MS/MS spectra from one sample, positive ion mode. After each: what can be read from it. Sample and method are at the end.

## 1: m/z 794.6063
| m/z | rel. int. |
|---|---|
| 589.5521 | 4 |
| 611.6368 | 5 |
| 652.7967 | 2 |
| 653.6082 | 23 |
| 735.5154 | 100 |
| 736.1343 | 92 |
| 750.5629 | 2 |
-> The ion is C44H86NNaO7P+. This scan alone may not settle the call. It comes off at 21.9 min.

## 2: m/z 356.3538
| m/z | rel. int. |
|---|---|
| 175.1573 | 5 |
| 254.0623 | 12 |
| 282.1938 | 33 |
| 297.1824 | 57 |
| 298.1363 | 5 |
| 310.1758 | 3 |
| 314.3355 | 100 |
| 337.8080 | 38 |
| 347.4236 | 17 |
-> Best ion formula, uncertain: C22H46NO2+. Some main peaks are unassigned, so the spectrum may be mixed. It comes off at 21.8 min.

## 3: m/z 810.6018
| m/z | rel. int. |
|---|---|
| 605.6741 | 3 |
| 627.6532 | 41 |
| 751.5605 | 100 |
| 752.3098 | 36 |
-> The ion is C44H86NNaO8P+. This scan alone may not settle the call. It comes off at 22.2 min.

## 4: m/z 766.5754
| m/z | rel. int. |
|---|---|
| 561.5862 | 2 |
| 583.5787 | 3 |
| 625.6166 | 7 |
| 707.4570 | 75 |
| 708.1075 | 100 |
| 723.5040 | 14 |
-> Best ion formula, uncertain: C44H81NO7P+. This scan alone may not settle the call. Some main peaks are unassigned, so the spectrum may be mixed. It comes off at 21.5 min.

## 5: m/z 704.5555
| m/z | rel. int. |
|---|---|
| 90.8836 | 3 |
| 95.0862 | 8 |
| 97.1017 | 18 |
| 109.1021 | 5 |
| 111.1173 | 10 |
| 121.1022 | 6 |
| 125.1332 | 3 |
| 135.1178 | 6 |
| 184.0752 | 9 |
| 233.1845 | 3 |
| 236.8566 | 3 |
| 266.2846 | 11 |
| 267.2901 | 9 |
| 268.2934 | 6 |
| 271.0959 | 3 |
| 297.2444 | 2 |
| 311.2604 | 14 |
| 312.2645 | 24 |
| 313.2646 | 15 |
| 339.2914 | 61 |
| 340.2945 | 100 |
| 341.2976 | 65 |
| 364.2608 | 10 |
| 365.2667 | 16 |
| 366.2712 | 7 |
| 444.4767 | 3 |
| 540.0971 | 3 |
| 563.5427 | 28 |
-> By mass alone: 111.1173 C8H15+, 97.1017 C7H13+, 95.0862 C7H11+. It comes off at 22.1 min.

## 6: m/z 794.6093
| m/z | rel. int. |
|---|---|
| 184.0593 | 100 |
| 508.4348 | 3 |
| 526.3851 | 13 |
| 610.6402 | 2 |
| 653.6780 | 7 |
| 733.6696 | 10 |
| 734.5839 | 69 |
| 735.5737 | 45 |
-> Best ion formula, uncertain: C46H85NO7P+. This scan alone may not settle the call. It comes off at 21.7 min.

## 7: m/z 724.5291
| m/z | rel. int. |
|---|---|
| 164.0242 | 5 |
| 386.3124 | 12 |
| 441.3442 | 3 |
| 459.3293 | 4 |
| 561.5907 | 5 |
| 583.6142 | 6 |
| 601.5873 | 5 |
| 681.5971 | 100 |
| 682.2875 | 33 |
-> The ion is C39H76NNaO7P+. This scan alone may not settle the call. Some main peaks are unassigned, so the spectrum may be mixed. It comes off at 21.9 min.

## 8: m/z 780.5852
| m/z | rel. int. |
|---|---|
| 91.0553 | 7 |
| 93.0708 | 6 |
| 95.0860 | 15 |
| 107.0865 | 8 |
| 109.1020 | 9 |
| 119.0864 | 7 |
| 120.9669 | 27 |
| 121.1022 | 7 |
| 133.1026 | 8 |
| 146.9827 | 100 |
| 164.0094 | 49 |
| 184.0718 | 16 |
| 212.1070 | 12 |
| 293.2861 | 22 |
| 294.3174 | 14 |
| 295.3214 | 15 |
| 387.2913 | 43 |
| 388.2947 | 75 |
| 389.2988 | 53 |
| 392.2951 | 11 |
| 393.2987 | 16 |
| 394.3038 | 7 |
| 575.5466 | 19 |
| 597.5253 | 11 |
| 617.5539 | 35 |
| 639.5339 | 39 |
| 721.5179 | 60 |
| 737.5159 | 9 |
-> By mass alone: 109.1020 C8H13+, 107.0865 C8H11+, 95.0860 C7H11+. It comes off at 22.1 min.

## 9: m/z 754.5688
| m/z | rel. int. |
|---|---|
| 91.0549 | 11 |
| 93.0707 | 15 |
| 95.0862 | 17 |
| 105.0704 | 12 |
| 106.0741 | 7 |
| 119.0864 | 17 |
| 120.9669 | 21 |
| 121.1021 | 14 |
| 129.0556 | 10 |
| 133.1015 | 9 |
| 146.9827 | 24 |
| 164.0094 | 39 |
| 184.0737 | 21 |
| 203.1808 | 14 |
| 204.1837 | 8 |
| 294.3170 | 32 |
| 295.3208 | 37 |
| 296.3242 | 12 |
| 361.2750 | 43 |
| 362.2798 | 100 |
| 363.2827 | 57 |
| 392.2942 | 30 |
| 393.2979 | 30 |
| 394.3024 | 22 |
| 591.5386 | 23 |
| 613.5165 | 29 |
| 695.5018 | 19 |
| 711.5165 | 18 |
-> By mass alone: 119.0864 C9H11+, 95.0862 C7H11+, 93.0707 C7H9+. It comes off at 22.1 min.

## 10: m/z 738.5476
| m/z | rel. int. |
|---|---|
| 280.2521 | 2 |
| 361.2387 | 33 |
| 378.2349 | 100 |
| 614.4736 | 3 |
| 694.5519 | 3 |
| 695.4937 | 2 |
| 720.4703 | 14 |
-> The ion is C42H77NO7P+. Class: Glycerophospholipids. This scan alone may not settle the call. (p = 0.98). It comes off at 21.3 min.

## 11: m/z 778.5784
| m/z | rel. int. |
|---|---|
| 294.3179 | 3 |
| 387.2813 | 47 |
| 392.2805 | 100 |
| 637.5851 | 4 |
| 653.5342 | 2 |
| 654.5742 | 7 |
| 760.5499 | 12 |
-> Best ion formula, uncertain: C45H81NO7P+. Class: Glycerophospholipids. This scan alone may not settle the call. (p = 0.86). It comes off at 22.2 min.

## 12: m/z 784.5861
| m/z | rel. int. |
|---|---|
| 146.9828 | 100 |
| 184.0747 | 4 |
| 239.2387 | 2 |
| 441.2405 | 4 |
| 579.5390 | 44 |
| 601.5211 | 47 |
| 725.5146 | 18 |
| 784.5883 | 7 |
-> Losses from the precursor: C3H9N to 725.5146. Best ion formula, uncertain: C42H84NNaO8P+. Class: Glycerophospholipids. (p = 0.63). It comes off at 22.1 min.

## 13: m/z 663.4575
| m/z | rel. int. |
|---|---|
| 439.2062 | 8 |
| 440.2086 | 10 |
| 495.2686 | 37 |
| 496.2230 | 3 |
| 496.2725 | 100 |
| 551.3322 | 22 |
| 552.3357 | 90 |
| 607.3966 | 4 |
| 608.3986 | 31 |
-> [M+H]+ of C42H63O4P, probably Tris(2,4-di-tert-butylphenyl)phosphate, CC(C)(C)c1ccc(OP(=O)(Oc2ccc(C(C)(C)C)cc2C(C)(C)C)Oc2ccc(C(C)(C)C)cc2C(C)(C)C)c(C(C)(C)C)c1. It comes off at 21.4 min.

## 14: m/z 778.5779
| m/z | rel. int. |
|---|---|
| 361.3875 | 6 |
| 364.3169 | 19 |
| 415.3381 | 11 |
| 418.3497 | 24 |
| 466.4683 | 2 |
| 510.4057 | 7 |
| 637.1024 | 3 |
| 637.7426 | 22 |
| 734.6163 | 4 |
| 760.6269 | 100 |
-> Best ion formula, uncertain: C45H81NO7P+. Some main peaks are unassigned, so the spectrum may be mixed. It comes off at 22.1 min.

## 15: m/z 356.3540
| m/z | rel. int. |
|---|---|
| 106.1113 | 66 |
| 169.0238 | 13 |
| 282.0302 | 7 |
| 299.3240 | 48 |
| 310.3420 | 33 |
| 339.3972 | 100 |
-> Best ion formula, uncertain: C22H46NO2+. Some main peaks are unassigned, so the spectrum may be mixed. It comes off at 22.0 min.

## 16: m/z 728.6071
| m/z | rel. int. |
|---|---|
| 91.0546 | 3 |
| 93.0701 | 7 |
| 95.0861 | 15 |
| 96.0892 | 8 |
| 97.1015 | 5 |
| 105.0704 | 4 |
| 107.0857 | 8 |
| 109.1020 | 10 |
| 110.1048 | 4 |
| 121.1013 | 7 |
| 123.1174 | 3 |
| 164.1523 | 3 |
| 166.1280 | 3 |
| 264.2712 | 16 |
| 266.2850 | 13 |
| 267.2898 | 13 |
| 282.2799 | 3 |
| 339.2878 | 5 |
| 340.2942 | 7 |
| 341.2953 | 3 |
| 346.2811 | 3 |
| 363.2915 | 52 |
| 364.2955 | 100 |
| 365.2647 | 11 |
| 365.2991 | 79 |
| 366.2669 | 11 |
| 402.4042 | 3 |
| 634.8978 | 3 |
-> Best ion formula, uncertain: C42H82NO8+. It comes off at 21.2 min.

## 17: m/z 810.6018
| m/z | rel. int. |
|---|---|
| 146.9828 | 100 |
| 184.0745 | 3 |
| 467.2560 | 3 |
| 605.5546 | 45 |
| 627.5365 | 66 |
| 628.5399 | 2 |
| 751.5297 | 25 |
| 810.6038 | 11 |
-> Losses from the precursor: C3H9N to 751.5297. The ion is C44H86NNaO8P+. This scan alone may not settle the call. (p = 0.92). It comes off at 22.2 min.

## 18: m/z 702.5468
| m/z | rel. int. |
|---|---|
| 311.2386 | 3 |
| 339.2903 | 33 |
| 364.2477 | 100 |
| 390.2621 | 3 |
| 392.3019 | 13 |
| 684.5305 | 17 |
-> Best ion formula, uncertain: C39H77NO7P+. This scan alone may not settle the call. It comes off at 22.0 min.

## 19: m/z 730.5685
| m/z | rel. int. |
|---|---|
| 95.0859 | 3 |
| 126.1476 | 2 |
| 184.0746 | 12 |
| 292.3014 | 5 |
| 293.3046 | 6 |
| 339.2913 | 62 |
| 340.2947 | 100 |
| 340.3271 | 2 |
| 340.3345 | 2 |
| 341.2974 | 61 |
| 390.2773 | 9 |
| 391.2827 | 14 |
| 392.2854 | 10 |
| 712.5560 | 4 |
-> Best ion formula, uncertain: C41H79NO7P+. The selected precursor is its M+2 isotope peak. It comes off at 22.0 min.

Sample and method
Source: Homo sapiens
Acquired on: LTQ Orbitrap Velos
Time: 48 h
Strain: HEK293T
Material: cells
Treatment: viral protein S plasmid
Dataset: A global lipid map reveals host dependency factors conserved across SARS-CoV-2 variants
